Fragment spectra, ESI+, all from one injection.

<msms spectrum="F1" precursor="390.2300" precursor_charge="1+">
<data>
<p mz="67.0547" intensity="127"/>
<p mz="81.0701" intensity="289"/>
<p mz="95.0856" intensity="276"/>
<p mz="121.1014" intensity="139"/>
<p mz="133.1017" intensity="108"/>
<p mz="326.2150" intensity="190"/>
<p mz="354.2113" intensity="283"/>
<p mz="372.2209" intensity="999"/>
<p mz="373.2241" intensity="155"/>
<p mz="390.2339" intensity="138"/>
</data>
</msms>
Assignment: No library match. Tentative formulas, best first: C19H36NO5S+ (score 0.84, explains 92%). If right, neutral C19H35NO5S, [M+H]+. Losses from the precursor: H2O to 372.2209, CH2O2 + H2O to 326.2150. Small ions: 133.1017 C10H13+, 121.1014 C9H13+, 95.0856 C7H11+, 81.0701 C6H9+, 67.0547 C5H7+. Eluted at 3.9 min.

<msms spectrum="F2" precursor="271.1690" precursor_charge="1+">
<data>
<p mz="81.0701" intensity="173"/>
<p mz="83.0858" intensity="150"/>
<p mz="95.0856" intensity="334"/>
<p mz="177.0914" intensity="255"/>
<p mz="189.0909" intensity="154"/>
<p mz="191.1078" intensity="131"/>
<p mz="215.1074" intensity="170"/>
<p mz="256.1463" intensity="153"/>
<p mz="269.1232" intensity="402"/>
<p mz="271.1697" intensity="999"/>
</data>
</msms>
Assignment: The ion is C18H23O2+. Eluted at 4.3 min.

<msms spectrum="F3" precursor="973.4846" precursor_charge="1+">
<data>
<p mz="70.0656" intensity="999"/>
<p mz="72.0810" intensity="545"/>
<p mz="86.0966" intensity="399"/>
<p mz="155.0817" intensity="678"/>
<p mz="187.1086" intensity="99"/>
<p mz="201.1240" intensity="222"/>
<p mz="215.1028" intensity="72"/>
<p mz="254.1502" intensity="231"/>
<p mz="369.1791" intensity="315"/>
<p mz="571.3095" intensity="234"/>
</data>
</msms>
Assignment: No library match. No formula scored well. Small ions: 155.0817 C7H11N2O2+, 86.0966 C5H12N+, 72.0810 C4H10N+, 70.0656 C4H8N+. Eluted at 2.8 min.

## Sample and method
Species: Mus musculus
MS platform: Q Exactive
Study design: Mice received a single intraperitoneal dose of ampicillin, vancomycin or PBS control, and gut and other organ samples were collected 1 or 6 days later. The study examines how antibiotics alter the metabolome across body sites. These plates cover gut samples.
Material: ileum
Extract: methanol-water (1:1)
Method: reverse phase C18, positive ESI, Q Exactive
Dataset: ABX 3D Mouse Plates 1-16
MassIVE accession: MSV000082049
